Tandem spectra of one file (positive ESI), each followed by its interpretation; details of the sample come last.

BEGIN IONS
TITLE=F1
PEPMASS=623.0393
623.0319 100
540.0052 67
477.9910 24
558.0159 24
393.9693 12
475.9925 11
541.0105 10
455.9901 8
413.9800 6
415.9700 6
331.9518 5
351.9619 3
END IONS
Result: Reads as inorganic or metal-containing ion. A better scan would help confirm this. tR 6.0 min.

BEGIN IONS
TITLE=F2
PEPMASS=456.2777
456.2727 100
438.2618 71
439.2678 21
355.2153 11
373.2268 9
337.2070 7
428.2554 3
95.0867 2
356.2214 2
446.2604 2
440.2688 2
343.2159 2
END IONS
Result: Losses from the precursor: H2O to 438.2618. Best ion formula, uncertain: C25H39NNaO5+. tR 7.4 min.

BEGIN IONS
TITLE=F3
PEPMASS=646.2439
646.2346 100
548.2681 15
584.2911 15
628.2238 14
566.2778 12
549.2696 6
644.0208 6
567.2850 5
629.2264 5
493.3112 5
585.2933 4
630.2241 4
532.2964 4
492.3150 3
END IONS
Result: Losses from the precursor: H2O to 628.2238. Best ion formula, uncertain: C31H45KNO9S+. Another ion of the same compound would help confirm this. tR 5.5 min.

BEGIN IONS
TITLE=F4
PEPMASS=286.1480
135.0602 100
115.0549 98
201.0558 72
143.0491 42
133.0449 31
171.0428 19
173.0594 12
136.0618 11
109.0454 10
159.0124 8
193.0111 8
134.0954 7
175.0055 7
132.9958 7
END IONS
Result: Ion formula C17H20NO3+; adduct and structure open. A better scan would help confirm this. tR 5.6 min.

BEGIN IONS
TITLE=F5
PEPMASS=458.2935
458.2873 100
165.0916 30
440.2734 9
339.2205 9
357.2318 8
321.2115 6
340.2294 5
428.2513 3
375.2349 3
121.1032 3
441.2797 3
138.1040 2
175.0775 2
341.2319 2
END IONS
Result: Likely formula C25H41NO5 ([M+Na]+, ion C25H41NNaO5+). Another ion of the same compound would help confirm this. tR 7.1 min.

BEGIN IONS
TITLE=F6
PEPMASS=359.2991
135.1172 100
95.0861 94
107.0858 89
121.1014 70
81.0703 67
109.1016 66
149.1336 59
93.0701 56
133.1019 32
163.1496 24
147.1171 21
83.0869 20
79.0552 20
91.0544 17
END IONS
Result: Tentatively Lithocholic acid, CC(CCC(=O)O)C1CCC2C3CCC4CC(O)CCC4(C)C3CCC12C (C24H40O3, [M+H-H2O]+). tR 6.9 min.
Structure candidates for C24H40O3 [M+H-H2O]+, most likely first: Lithocholic acid, CC(CCC(=O)O)C1CCC2C3CCC4CC(O)CCC4(C)C3CCC12C 60% | CC(CCC(=O)O)C1CCC2C3CCC4CCCC(O)C4(C)C3CCC12C 4% | 7alpha-Hydroxy-5beta-cholan-24-oic Acid, CC(CCC(=O)O)C1CCC2C3C(O)CC4CCCCC4(C)C3CCC12C 3% | not listed 33%

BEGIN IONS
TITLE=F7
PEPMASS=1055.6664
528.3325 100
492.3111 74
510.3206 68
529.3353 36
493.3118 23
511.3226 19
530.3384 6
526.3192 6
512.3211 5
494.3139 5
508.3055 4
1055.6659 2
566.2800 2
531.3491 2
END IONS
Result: Best ion formula, uncertain: C62H91N2O12+. tR 6.2 min.

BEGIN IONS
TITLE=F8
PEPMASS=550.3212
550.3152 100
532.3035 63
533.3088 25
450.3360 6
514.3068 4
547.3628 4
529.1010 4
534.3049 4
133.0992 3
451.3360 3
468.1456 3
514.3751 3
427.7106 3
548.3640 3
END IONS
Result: Losses from the precursor: H2O to 532.3035. Likely formula C31H45NO6 ([M+Na]+, ion C31H45NNaO6+). tR 5.8 min.
Structure candidates for C31H45NO6 [M+Na]+, most likely first: CC(CCC(=O)Nc1ccc(O)c(C(=O)O)c1)C1CCC2C3CCC4CC(O)CCC4(C)C3CC(O)C12C (in silico) 14% | not listed 86%

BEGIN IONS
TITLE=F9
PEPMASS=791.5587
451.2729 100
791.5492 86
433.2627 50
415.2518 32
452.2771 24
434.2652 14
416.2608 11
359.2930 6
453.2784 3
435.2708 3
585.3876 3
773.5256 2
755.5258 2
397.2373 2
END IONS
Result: Best ion formula, uncertain: C48H80KO6+. Another ion of the same compound would help confirm this. tR 7.0 min.

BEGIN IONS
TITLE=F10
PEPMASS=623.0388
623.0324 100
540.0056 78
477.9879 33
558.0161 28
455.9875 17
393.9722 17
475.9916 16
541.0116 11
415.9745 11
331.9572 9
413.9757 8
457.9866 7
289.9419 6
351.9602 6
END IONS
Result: Reads as inorganic or metal-containing ion. A better scan would help confirm this. tR 7.1 min.

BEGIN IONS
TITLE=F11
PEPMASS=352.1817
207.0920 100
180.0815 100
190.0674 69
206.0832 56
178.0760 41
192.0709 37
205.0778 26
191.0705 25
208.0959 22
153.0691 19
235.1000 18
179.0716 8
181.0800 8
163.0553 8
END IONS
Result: [M+H]+ of C19H21N5O2; a weak lead is CC(C)C(NCc1ccc(-c2ccccc2-c2nn[nH]n2)cc1)C(=O)O or something close to it. tR 5.5 min.
Structure candidates for C19H21N5O2 [M+H]+, most likely first: CC(C)C(NCc1ccc(-c2ccccc2-c2nn[nH]n2)cc1)C(=O)O 42% | not listed 58%

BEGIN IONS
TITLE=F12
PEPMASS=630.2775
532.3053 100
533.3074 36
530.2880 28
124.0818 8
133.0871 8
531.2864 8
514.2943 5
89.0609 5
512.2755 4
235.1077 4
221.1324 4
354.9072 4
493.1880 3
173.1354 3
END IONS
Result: Best ion formula, uncertain: C28H49NNaO9S2+. Another ion of the same compound would help confirm this. tR 5.3 min.

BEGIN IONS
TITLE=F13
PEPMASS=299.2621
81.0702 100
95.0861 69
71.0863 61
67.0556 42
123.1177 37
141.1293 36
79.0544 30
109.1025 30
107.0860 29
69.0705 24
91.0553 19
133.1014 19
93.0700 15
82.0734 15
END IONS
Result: Peaks explained: 95.0861 C7H11+, 81.0702 C6H9+, 71.0863 C5H11+, 67.0556 C5H7+. A weak lead: FA 18:1;O, C18H34O3, [M+H]+. tR 7.3 min.

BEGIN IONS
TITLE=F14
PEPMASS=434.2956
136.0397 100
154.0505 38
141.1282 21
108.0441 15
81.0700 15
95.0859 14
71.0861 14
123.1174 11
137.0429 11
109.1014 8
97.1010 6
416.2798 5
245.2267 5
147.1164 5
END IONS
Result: Ion formula C25H40NO5+; adduct and structure open. A better scan would help confirm this. tR 7.3 min.

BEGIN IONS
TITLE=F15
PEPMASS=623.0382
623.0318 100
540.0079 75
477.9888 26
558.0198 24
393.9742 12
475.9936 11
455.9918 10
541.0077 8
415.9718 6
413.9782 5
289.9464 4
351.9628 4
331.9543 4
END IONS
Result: Reads as inorganic or metal-containing ion. A better scan would help confirm this. tR 6.5 min.

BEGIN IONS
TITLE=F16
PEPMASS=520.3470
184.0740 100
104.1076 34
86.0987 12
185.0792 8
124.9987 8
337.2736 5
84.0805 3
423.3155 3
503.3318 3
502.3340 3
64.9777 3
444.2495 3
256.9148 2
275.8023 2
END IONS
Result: Likely formula C26H50NO7P ([M+H]+, ion C26H51NO7P+). tR 6.3 min.

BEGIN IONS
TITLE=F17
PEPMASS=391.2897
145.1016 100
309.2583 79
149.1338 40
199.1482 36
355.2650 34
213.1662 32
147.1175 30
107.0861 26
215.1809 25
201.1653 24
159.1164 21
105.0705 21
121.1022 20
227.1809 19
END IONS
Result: Losses from the precursor: 2 H2O to 355.2650. Likely formula C24H38O4 ([M+H]+, ion C24H39O4+). A better scan would help confirm this. tR 5.7 min.
Structure candidates for C24H38O4 [M+H]+, most likely first: Apocholic acid, CC(CCC(=O)O)C1CCC2=C3CCC4CC(O)CCC4(C)C3CC(O)C21C 30% | CC(CCC(=O)O)C1CCC2C3CCC4CCCCC4(C)C3C(=O)C(O)C12C 6% | 3beta-Hydroxy-11-oxo-5beta-cholan-24-oic Acid, CC(CCC(=O)O)C1CCC2C3CCC4CC(O)CCC4(C)C3C(=O)CC12C 5% | 3a,7k-chenodeoxy-cholic-acid, CC(CCC(=O)O)C1CCC2C3C(=O)CC4CC(O)CCC4(C)C3CCC12C 3% | not listed 56%

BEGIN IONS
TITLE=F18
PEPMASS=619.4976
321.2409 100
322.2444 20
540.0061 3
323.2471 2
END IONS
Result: Best ion formula, uncertain: C36H68NaO6+. A better scan would help confirm this. tR 7.4 min.

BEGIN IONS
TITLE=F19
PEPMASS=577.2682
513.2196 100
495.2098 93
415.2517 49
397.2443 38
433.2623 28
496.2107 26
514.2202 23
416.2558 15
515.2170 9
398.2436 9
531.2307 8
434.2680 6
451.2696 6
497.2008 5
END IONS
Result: Best ion formula, uncertain: C33H36FN2O6+. What was isolated is the M+2 isotope of that ion. tR 5.7 min.

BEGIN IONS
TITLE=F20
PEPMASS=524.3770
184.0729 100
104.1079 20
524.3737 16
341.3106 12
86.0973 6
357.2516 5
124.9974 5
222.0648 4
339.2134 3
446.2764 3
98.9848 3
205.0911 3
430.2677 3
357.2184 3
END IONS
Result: Best ion formula, uncertain: C26H55NO7P+. Class: Glycerophospholipids. A better scan would help confirm this. tR 7.1 min.

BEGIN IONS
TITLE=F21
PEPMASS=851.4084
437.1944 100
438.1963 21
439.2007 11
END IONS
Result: Best ion formula, uncertain: C48H60NaO12+. A better scan would help confirm this. tR 5.8 min.
Structure candidates for C24H30O6 [2M+Na]+, most likely first: Eplerenone, COC(=O)C1CC2=CC(=O)CCC2(C)C23OC2CC2(C)C(CCC24CCC(=O)O4)C13 30% | not listed 70%

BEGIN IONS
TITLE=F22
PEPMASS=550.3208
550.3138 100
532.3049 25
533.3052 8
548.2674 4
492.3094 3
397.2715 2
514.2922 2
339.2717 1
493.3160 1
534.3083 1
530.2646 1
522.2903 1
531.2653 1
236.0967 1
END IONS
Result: Losses from the precursor: H2O to 532.3049. Likely formula C31H45NO6 ([M+Na]+, ion C31H45NNaO6+). A better scan would help confirm this. tR 6.2 min.
Structure candidates for C31H45NO6 [M+Na]+, most likely first: CC(CCC(=O)Nc1ccc(O)c(C(=O)O)c1)C1CCC2C3CCC4CC(O)CCC4(C)C3CC(O)C12C (in silico) 10% | CC(CCC(=O)Nc1ccc(O)c(C(=O)O)c1)C1CCC2C3C(O)CC4CC(O)CCC4(C)C3CCC12C 3% | not listed 87%

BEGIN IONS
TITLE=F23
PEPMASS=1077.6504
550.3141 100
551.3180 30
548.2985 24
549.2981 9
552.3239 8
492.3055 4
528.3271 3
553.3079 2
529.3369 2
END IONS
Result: Best ion formula, uncertain: C62H90N2NaO12+. Some main peaks are unassigned, so the spectrum may be mixed. tR 6.2 min.

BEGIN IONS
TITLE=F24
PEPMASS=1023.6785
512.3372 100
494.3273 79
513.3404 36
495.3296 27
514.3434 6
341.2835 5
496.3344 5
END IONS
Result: Best ion formula, uncertain: C62H91N2O10+. tR 7.0 min.
Structure candidates for C31H45NO5 [2M+H]+, most likely first: CC(CCC(=O)Nc1ccc(O)c(C(=O)O)c1)C1CCC2C3CCC4CC(O)CCC4(C)C3CCC12C (in silico) 19% | not listed 81%

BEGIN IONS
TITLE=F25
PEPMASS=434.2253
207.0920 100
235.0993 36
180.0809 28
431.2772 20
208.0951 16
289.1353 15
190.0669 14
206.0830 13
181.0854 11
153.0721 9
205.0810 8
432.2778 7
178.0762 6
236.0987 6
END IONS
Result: Best ion formula, uncertain: C24H28N5O3+. A better scan would help confirm this. tR 5.2 min.
Structure candidates, most likely first: Valeryl-4-hydroxyvalsartan, CC(O)CCC(=O)N(Cc1ccc(-c2ccccc2-c2nn[nH]n2)cc1)C(C(=O)O)C(C)C as [M+H-H2O]+ 19% | C=CCCC(=O)N(Cc1ccc(-c2ccccc2-c2nn[nH]n2)cc1)C(C(=O)O)C(C)C as [M+H]+ 14% | not listed 67%

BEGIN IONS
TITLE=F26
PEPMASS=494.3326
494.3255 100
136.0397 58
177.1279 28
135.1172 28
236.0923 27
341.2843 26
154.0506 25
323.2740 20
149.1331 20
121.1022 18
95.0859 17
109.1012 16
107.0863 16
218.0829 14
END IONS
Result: Best ion formula, uncertain: C31H44NO4+. tR 5.9 min.

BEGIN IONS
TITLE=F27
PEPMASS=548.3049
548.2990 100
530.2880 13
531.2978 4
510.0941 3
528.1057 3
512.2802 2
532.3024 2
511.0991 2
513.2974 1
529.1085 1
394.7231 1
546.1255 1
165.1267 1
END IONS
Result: Losses from the precursor: H2O to 530.2880, 2 H2O to 512.2802. Tentatively Prostaglandin E2 p-benzamidophenyl ester, CCCCCC(O)C=CC1C(O)CC(=O)C1CC=CCCCC(=O)Oc1ccc(NC(=O)c2ccccc2)cc1 (C33H41NO6, [M+H]+). A better scan would help confirm this. tR 5.9 min.
Structure candidates for C33H41NO6 [M+H]+, most likely first: Prostaglandin E2 p-benzamidophenyl ester, CCCCCC(O)C=CC1C(O)CC(=O)C1CC=CCCCC(=O)Oc1ccc(NC(=O)c2ccccc2)cc1 67% | not listed 33%

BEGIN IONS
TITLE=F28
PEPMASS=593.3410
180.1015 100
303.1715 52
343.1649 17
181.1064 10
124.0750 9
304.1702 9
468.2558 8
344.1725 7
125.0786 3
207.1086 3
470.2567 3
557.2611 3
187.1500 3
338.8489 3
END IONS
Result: Best ion formula, uncertain: C33H45N4O6+. A better scan would help confirm this. tR 5.4 min.
Structure candidates for C33H44N4O6 [M+H]+, most likely first: Urobilinogen, CCC1=C(C)C(Cc2[nH]c(Cc3[nH]c(CC4NC(=O)C(C)=C4CC)c(C)c3CCC(=O)O)c(CCC(=O)O)c2C)NC1=O 25% | CCC1=C(C)C(Cc2[nH]c(Cc3[nH]c(CC4NC(=O)C(CC)=C4C)c(C)c3CCC(=O)O)c(CCC(=O)O)c2C)NC1=O 3% | not listed 72%

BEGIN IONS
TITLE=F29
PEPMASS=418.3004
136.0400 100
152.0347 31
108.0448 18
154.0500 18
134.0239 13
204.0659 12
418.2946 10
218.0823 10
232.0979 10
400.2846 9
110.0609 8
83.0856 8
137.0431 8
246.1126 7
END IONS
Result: Best ion formula, uncertain: C25H40NO4+. Another ion of the same compound would help confirm this. tR 7.2 min.

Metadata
Source: Homo sapiens
Instrument: maXis
Preparation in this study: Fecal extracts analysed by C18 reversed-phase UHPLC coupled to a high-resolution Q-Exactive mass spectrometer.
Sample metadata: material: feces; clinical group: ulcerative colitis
Project: IBD Severity Part 2 Human Samples
